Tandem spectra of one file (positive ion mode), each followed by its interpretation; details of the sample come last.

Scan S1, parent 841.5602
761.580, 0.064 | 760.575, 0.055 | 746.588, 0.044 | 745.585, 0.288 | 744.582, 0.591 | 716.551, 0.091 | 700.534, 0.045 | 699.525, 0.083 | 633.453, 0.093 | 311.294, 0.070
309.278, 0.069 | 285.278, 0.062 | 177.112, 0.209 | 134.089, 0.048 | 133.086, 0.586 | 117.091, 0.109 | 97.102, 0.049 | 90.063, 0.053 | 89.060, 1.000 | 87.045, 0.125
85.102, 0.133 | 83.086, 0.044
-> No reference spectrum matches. Formula: undetermined. Fragments with one fitting formula: 133.086 C6H13O3+, 117.091 C6H13O2+, 89.060 C4H9O2+, 87.045 C4H7O2+, 85.102 C6H13+. It comes off at 365 s.

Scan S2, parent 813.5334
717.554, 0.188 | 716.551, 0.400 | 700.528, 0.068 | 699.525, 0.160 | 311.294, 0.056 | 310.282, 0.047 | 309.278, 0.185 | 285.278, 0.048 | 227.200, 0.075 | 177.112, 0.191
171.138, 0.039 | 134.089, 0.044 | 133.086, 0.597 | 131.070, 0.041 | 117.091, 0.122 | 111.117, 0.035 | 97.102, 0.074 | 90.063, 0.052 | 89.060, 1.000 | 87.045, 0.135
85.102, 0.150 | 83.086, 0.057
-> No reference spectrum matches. Formula: undetermined. Fragments with one fitting formula: 133.086 C6H13O3+, 117.091 C6H13O2+, 97.102 C7H13+, 89.060 C4H9O2+, 87.045 C4H7O2+, 85.102 C6H13+, 83.086 C6H11+. It comes off at 366 s.

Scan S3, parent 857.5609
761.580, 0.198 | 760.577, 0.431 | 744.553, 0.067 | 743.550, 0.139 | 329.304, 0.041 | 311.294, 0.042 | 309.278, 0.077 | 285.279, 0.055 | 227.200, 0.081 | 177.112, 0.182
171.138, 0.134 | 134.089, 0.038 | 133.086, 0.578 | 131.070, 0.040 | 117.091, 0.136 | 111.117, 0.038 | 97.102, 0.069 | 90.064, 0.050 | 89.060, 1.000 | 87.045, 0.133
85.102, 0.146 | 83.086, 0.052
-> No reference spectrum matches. Formula: undetermined. Fragments with one fitting formula: 133.086 C6H13O3+, 117.091 C6H13O2+, 97.102 C7H13+, 89.060 C4H9O2+, 87.045 C4H7O2+, 85.102 C6H13+, 83.086 C6H11+. It comes off at 366 s.

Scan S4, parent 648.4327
570.487, 0.089 | 569.481, 0.489 | 568.478, 1.000 | 524.445, 0.188 | 523.420, 0.354 = C28H59O8+ | 447.347, 0.072 | 327.207, 0.103 | 311.292, 0.068 | 309.278, 0.219 = C20H37O2+ | 285.279, 0.070 = C18H37O2+
221.141, 0.063 | 199.133, 0.166 = C11H19O3+ | 185.117, 0.150 = C10H17O3+ | 177.112, 0.239 = C8H17O4+ | 133.086, 0.698 = C6H13O3+ | 131.072, 0.063 | 117.091, 0.172 = C6H13O2+ | 101.060, 0.259 = C5H9O2+ | 97.102, 0.070 = C7H13+ | 89.060, 0.985 = C4H9O2+
87.045, 0.141 = C4H7O2+ | 85.102, 0.161 = C6H13+
-> Best ion formula, uncertain: C33H62NO11+. This spectrum alone may not be enough to confirm it. (p = 0.65). It comes off at 366 s.

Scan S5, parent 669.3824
591.434, 0.054 | 590.431, 0.373 | 589.428, 1.000 = C30H62NaO9+ | 546.405, 0.053 | 545.402, 0.278 = C28H58NaO8+ | 311.294, 0.054 = C20H39O2+ | 309.278, 0.032 | 177.112, 0.022 | 133.086, 0.074 = C6H13O3+ | 117.091, 0.032
101.060, 0.031 | 89.060, 0.137 = C4H9O2+ | 87.044, 0.075 = C4H7O2+ | 85.102, 0.029
-> Tentatively CCCCCCCCCCCCCCOCCOCCOCCOCCOCCOCCOCCOCCOS(=O)(=O)O or a related isomer (C30H62O12S, [M+Na]+). (p = 0.61). It comes off at 367 s.
Chance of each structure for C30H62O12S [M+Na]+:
- CCCCCCCCCCCCCCOCCOCCOCCOCCOCCOCCOCCOCCOS(=O)(=O)O: 61%
- other: 39%

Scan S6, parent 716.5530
716.559, 0.032 = C36H78NO12+ precursor | 699.521, 0.032 | 634.460, 0.038 | 591.434, 0.101 | 590.431, 0.066 | 589.427, 0.080 | 447.346, 0.050 | 309.278, 0.080 = C20H37O2+ | 285.279, 0.052 = C18H37O2+ | 221.142, 0.031
177.112, 0.187 = C8H17O4+ | 134.089, 0.034 | 133.086, 0.570 = C6H13O3+ | 131.070, 0.035 | 117.091, 0.144 = C6H13O2+ | 101.060, 0.039 | 97.103, 0.055 | 90.064, 0.042 | 89.060, 1.000 = C4H9O2+ | 87.045, 0.168 = C4H7O2+
85.102, 0.152 = C6H13+ | 83.086, 0.055 = C6H11+
-> Tentatively CCCCCCCCCCCCCCOCCOCCOCCOCCOCCOCCOCCOCCOCCOCCOCCO or a related isomer (C36H74O12, [M+NH4]+). Class: Organooxygen compounds. (p = 0.67). It comes off at 367 s.
Chance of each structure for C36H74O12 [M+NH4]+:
- CCCCCCCCCCCCCCOCCOCCOCCOCCOCCOCCOCCOCCOCCOCCOCCO: 67%
- other: 33%

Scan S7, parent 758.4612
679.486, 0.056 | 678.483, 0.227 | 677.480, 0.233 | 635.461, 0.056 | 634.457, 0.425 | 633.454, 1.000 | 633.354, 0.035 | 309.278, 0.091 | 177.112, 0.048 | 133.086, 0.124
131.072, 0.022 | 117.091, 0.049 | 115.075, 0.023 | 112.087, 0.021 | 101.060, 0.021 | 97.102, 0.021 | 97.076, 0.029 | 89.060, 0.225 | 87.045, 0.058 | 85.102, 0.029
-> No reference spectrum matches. Formula: undetermined. Fragments with one fitting formula: 133.086 C6H13O3+, 89.060 C4H9O2+, 87.045 C4H7O2+. It comes off at 367 s.

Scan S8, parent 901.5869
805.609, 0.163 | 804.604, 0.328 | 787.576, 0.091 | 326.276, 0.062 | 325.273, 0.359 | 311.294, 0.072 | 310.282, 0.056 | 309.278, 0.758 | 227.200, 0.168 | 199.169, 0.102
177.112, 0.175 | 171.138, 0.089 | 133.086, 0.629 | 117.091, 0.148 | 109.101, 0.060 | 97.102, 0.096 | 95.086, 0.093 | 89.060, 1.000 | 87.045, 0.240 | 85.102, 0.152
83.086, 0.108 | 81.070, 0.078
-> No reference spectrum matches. Formula: undetermined. Fragments with one fitting formula: 133.086 C6H13O3+, 117.091 C6H13O2+, 109.101 C8H13+, 97.102 C7H13+, 95.086 C7H11+, 89.060 C4H9O2+, 87.045 C4H7O2+, 85.102 C6H13+, 83.086 C6H11+, 81.070 C6H9+. It comes off at 367 s.

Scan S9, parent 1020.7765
448.351, 0.040 | 447.346, 0.101 = C28H47O4+ | 311.299, 0.075 | 309.279, 0.062 = C20H37O2+ | 233.174, 0.045 | 231.195, 0.107 = C13H27O3+ | 175.133, 0.080 = C9H19O3+ | 174.157, 0.103 | 173.153, 1.000 = C10H21O2+ | 159.140, 0.029
133.086, 0.066 = C6H13O3+ | 118.096, 0.028 | 117.091, 0.409 = C6H13O2+ | 116.117, 0.040 | 115.112, 0.614 = C7H15O+ | 115.075, 0.071 = C6H11O2+ | 101.098, 0.098 | 99.081, 0.034 | 97.103, 0.042 | 89.060, 0.088 = C4H9O2+
87.045, 0.067 = C4H7O2+ | 83.087, 0.021
-> Best ion formula, uncertain: C52H110NO17+. (p = 0.64). It comes off at 368 s.
Chance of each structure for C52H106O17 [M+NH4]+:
- CCCCOCC(C)OCC(C)OCC(C)OCC(C)OCC(C)OCC(C)OCC(C)OCC(C)OCC(C)OCC(C)OCC(C)OCC(C)OCC(C)OCC(C)OCC(C)OCC(C)O: 48%
- other: 52%

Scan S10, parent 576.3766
496.419, 0.071 | 480.397, 0.174 | 479.394, 0.452 = C26H55O7+ | 447.353, 0.032 | 397.353, 0.059 | 329.310, 0.033 | 309.285, 0.035 | 285.278, 0.068 = C18H37O2+ | 283.175, 0.155 = C12H27O7+ | 177.112, 0.189 = C8H17O4+
134.089, 0.046 | 133.086, 0.632 = C6H13O3+ | 117.093, 0.066 | 111.118, 0.035 | 107.072, 0.036 | 103.039, 0.075 = C4H7O3+ | 97.102, 0.079 = C7H13+ | 90.063, 0.052 | 89.060, 1.000 = C4H9O2+ | 87.045, 0.108 = C4H7O2+
85.102, 0.182 = C6H13+ | 83.086, 0.053 = C6H11+
-> Tentatively CCCCCCCCCCCCCCOCCOCCOCCOCCOCCOCCOS(=O)(=O)O or a related isomer (C26H54O10S, [M+NH4]+). Class: Organic sulfuric acids and derivatives. (p = 0.54). It comes off at 368 s.
Chance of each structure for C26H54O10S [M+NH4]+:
- CCCCCCCCCCCCCCOCCOCCOCCOCCOCCOCCOS(=O)(=O)O: 54%
- other: 46%

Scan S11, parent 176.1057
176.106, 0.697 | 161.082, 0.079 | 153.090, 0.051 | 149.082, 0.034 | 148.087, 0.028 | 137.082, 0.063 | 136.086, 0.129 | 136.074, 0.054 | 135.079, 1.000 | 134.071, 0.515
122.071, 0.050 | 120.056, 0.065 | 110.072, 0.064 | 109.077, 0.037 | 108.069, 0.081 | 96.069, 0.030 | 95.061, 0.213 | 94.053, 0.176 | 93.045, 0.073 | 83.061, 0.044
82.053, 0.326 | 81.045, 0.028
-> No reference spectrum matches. Formula: undetermined. Fragments with one fitting formula: 134.071 C7H8N3+, 120.056 C6H6N3+, 110.072 C5H8N3+. It comes off at 370 s.

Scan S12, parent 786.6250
447.344, 0.072 | 381.351, 0.115 = C28H45+ | 329.310, 0.052 | 311.293, 0.081 | 309.278, 0.170 = C20H37O2+ | 285.279, 0.101 = C18H37O2+ | 177.112, 0.170 | 175.135, 0.062 | 161.119, 0.050 | 133.086, 0.357
131.108, 0.051 | 117.091, 0.276 = C6H13O2+ | 115.077, 0.063 | 111.117, 0.055 = C8H15+ | 103.039, 0.279 = C4H7O3+ | 101.061, 0.052 | 97.101, 0.116 = C7H13+ | 95.087, 0.046 | 89.060, 1.000 | 87.045, 0.270 = C4H7O2+
85.102, 0.332 = C6H13+ | 83.086, 0.104 = C6H11+
-> C41H88NO12+; most likely C41H84O12 as [M+NH4]+. No structure assigned. A better scan would help confirm this. (p = 0.71). It comes off at 372 s.

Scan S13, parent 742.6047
447.347, 0.090 | 381.351, 0.066 = C28H45+ | 329.304, 0.173 = C20H41O3+ | 311.294, 0.069 = C20H39O2+ | 309.278, 0.101 = C20H37O2+ | 301.274, 0.069 = C18H37O3+ | 285.278, 0.089 = C18H37O2+ | 241.252, 0.064 = C16H33O+ | 177.112, 0.099 | 175.133, 0.116 = C9H19O3+
133.086, 0.379 | 131.107, 0.073 = C7H15O2+ | 125.133, 0.063 = C9H17+ | 117.091, 0.373 = C6H13O2+ | 111.117, 0.125 = C8H15+ | 103.039, 0.212 = C4H7O3+ | 99.117, 0.072 = C7H15+ | 97.103, 0.215 | 89.060, 1.000 | 87.044, 0.244 = C4H7O2+
85.102, 0.501 = C6H13+ | 83.086, 0.157 = C6H11+
-> C39H84NO11+; most likely C39H80O11 as [M+NH4]+. No structure assigned. Class: Organooxygen compounds. (p = 0.85). It comes off at 372 s.

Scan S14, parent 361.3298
240.272, 0.029 | 152.102, 0.027 | 151.096, 0.356 = C6H15O4+ | 133.086, 0.200 | 131.070, 0.144 = C6H11O3+ | 120.090, 0.031 | 119.086, 0.180 = C9H11+ | 107.072, 0.052 | 97.102, 0.030 | 91.056, 0.023
90.064, 0.041 | 89.060, 1.000 | 87.045, 0.237 = C4H7O2+ | 85.102, 0.156 = C6H13+ | 83.087, 0.025
-> [M+H]+ of C21H44O4; probably 2-[2-(2-pentadecoxyethoxy)ethoxy]ethanol, CCCCCCCCCCCCCCCOCCOCCOCCO or a near isomer. Class: Organooxygen compounds. (p = 0.72). It comes off at 372 s.
Chance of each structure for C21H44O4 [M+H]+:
- 2-[2-(2-pentadecoxyethoxy)ethoxy]ethanol, CCCCCCCCCCCCCCCOCCOCCOCCO: 72%
- other: 28%

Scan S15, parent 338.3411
338.341, 1.000 = C22H44NO+ precursor | 321.314, 0.385 = C22H41O+ | 303.304, 0.277 = C22H39+ | 163.148, 0.138 = C12H19+ | 149.132, 0.207 = C11H17+ | 135.117, 0.309 = C10H15+ | 125.096, 0.131 = C8H13O+ | 123.117, 0.170 = C9H15+ | 121.101, 0.292 = C9H13+ | 114.091, 0.188 = C6H12NO+
111.117, 0.279 = C8H15+ | 111.081, 0.175 = C7H11O+ | 109.101, 0.309 = C8H13+ | 107.087, 0.142 | 100.076, 0.176 = C5H10NO+ | 97.102, 0.597 = C7H13+ | 97.065, 0.147 = C6H9O+ | 95.086, 0.351 = C7H11+ | 93.070, 0.138 = C7H9+ | 85.102, 0.152 = C6H13+
83.086, 0.621 = C6H11+ | 81.070, 0.310 = C6H9+
-> C22H44NO+; most likely C22H43NO as [M+H]+. No structure assigned. Class: Fatty Acyls. (p = 0.98). It comes off at 372 s.

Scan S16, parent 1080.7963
1080.795, 0.022 = C54H114NO19+ precursor | 447.347, 0.039 | 341.341, 0.029 | 309.278, 0.026 | 221.138, 0.029 | 177.112, 0.178 = C8H17O4+ | 175.096, 0.035 | 173.153, 0.024 | 161.117, 0.031 | 134.089, 0.033
133.086, 0.542 = C6H13O3+ | 131.070, 0.053 = C6H11O3+ | 117.091, 0.142 = C6H13O2+ | 113.060, 0.023 | 111.117, 0.039 | 107.071, 0.020 | 97.101, 0.071 = C7H13+ | 90.063, 0.041 | 89.060, 1.000 = C4H9O2+ | 87.044, 0.209 = C4H7O2+
85.102, 0.147 = C6H13+ | 83.086, 0.048 = C6H11+
-> C54H114NO19+; most likely C54H110O19 as [M+NH4]+. No structure assigned. Class: Organooxygen compounds. (p = 0.87). It comes off at 373 s.
Chance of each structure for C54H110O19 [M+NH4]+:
- CCCCCCCCCCCCCCCCCCOCCOCCOCCOCCOCCOCCOCCOCCOCCOCCOCCOCCOCCOCCOCCOCCOCCOCCO: 48%
- other: 52%

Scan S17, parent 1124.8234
447.345, 0.043 | 221.138, 0.027 | 177.112, 0.169 = C8H17O4+ | 175.096, 0.034 | 161.117, 0.028 | 134.089, 0.037 | 133.086, 0.538 = C6H13O3+ | 131.070, 0.055 = C6H11O3+ | 117.091, 0.130 = C6H13O2+ | 113.060, 0.021
111.117, 0.045 = C8H15+ | 107.071, 0.021 | 97.102, 0.068 = C7H13+ | 90.063, 0.041 | 89.060, 1.000 = C4H9O2+ | 87.045, 0.225 = C4H7O2+ | 85.102, 0.155 = C6H13+ | 83.086, 0.048 = C6H11+
-> Tentatively CCCCCCCCCCCCCCCCCCOCCOCCOCCOCCOCCOCCOCCOCCOCCOCCOCCOCCOCCOCCOCCOCCOCCOCCOCCO or a related isomer (C56H114O20, [M+NH4]+). (p = 0.51). It comes off at 374 s.
Chance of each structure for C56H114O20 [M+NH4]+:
- CCCCCCCCCCCCCCCCCCOCCOCCOCCOCCOCCOCCOCCOCCOCCOCCOCCOCCOCCOCCOCCOCCOCCOCCOCCO: 41%
- other: 59%

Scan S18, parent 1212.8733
447.347, 0.033 | 341.340, 0.028 | 221.138, 0.030 | 177.112, 0.158 = C8H17O4+ | 175.097, 0.038 | 161.117, 0.029 | 134.089, 0.026 | 133.086, 0.540 = C6H13O3+ | 131.070, 0.052 = C6H11O3+ | 117.091, 0.132 = C6H13O2+
113.060, 0.026 | 111.117, 0.038 | 107.072, 0.024 | 99.117, 0.032 | 97.101, 0.050 = C7H13+ | 90.063, 0.045 | 89.060, 1.000 = C4H9O2+ | 87.045, 0.245 = C4H7O2+ | 85.102, 0.142 = C6H13+ | 83.086, 0.045 = C6H11+
-> C60H126NO22+; most likely C60H122O22 as [M+NH4]+. No structure assigned. (p = 0.81). It comes off at 374 s.
Chance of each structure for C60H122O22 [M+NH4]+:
- CCCCCCCCCCCCCCCCCCOCCOCCOCCOCCOCCOCCOCCOCCOCCOCCOCCOCCOCCOCCOCCOCCOCCOCCOCCOCCOCCO: 42%
- other: 58%

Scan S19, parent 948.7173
948.717, 0.030 = C48H102NO16+ precursor | 447.346, 0.033 | 341.341, 0.035 | 221.138, 0.034 | 177.112, 0.196 = C8H17O4+ | 175.096, 0.027 | 161.117, 0.030 | 134.089, 0.036 | 133.086, 0.558 = C6H13O3+ | 131.070, 0.043 = C6H11O3+
117.091, 0.127 = C6H13O2+ | 111.117, 0.040 = C8H15+ | 107.070, 0.022 | 97.101, 0.067 = C7H13+ | 90.063, 0.043 | 89.060, 1.000 = C4H9O2+ | 87.044, 0.167 = C4H7O2+ | 85.102, 0.165 = C6H13+ | 83.086, 0.050 = C6H11+
-> C48H102NO16+; most likely C48H98O16 as [M+NH4]+. No structure assigned. (p = 0.89). It comes off at 375 s.
Chance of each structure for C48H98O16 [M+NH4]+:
- CCCCCCCCCCCCCCCCCCOCCOCCOCCOCCOCCOCCOCCOCCOCCOCCOCCOCCOCCOCCOCCO: 48%
- other: 52%

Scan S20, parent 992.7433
992.743, 0.027 = C50H106NO17+ precursor | 447.347, 0.034 | 341.341, 0.029 | 221.138, 0.030 | 177.112, 0.188 = C8H17O4+ | 175.096, 0.032 | 161.117, 0.029 | 134.089, 0.032 | 133.086, 0.535 = C6H13O3+ | 131.070, 0.049 = C6H11O3+
117.091, 0.124 = C6H13O2+ | 111.117, 0.040 = C8H15+ | 107.070, 0.022 | 97.101, 0.070 = C7H13+ | 90.063, 0.042 | 89.060, 1.000 = C4H9O2+ | 87.044, 0.173 = C4H7O2+ | 85.102, 0.152 = C6H13+ | 83.086, 0.045 = C6H11+
-> Tentatively CCCCCCCCCCCCCCCCCCOCCOCCOCCOCCOCCOCCOCCOCCOCCOCCOCCOCCOCCOCCOCCOCCO or a related isomer (C50H102O17, [M+NH4]+). (p = 0.53). It comes off at 375 s.
Chance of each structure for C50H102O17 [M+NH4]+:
- CCCCCCCCCCCCCCCCCCOCCOCCOCCOCCOCCOCCOCCOCCOCCOCCOCCOCCOCCOCCOCCOCCO: 53%
- CC(C)CCCCCCCCCCCCCCCOCCOCCOCCOCCOCCOCCOCCOCCOCCOCCOCCOCCOCCOCCOCCOCCO: 4%
- other: 43%

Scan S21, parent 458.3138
447.346, 0.038 | 362.334, 0.209 | 361.331, 0.728 = C21H45O4+ | 299.294, 0.031 | 152.100, 0.070 | 151.096, 1.000 = C6H15O4+ | 134.089, 0.024 | 133.086, 0.328 = C6H13O3+ | 107.070, 0.066 = C4H11O3+ | 97.101, 0.034
90.063, 0.047 | 89.060, 0.993 = C4H9O2+ | 85.102, 0.144 = C6H13+ | 83.086, 0.022
-> [M+NH4]+ of C21H44O7S; probably 2-[2-(2-pentadecoxyethoxy)ethoxy]ethyl hydrogen sulfate, CCCCCCCCCCCCCCCOCCOCCOCCOS(=O)(=O)O or a near isomer. Class: Organic sulfuric acids and derivatives. (p = 0.71). It comes off at 375 s.
Chance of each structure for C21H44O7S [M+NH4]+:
- 2-[2-(2-pentadecoxyethoxy)ethoxy]ethyl hydrogen sulfate, CCCCCCCCCCCCCCCOCCOCCOCCOS(=O)(=O)O: 71%
- other: 29%

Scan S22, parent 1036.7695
1036.771, 0.021 = C52H110NO18+ precursor | 447.345, 0.034 | 341.341, 0.028 | 309.278, 0.025 | 221.138, 0.024 | 177.112, 0.172 = C8H17O4+ | 175.096, 0.036 | 161.117, 0.030 | 134.089, 0.034 | 133.086, 0.544 = C6H13O3+
131.070, 0.043 = C6H11O3+ | 117.091, 0.130 = C6H13O2+ | 111.117, 0.046 = C8H15+ | 107.071, 0.021 | 99.117, 0.021 | 97.102, 0.061 = C7H13+ | 90.063, 0.036 | 89.060, 1.000 = C4H9O2+ | 87.045, 0.201 = C4H7O2+ | 85.102, 0.159 = C6H13+
83.086, 0.048 = C6H11+
-> C52H110NO18+; most likely C52H106O18 as [M+NH4]+. No structure assigned. (p = 0.84). It comes off at 375 s.
Chance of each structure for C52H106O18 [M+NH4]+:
- CCCCCCCCCCCCCCCCCCOCCOCCOCCOCCOCCOCCOCCOCCOCCOCCOCCOCCOCCOCCOCCOCCOCCO: 48%
- other: 52%

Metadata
Listed for the study as a whole: Homo sapiens, environmental samples
Instrument: Orbitrap (Q-Exactive)
Study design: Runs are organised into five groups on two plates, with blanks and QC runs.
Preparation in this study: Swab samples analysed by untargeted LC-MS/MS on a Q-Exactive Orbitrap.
Material: swab
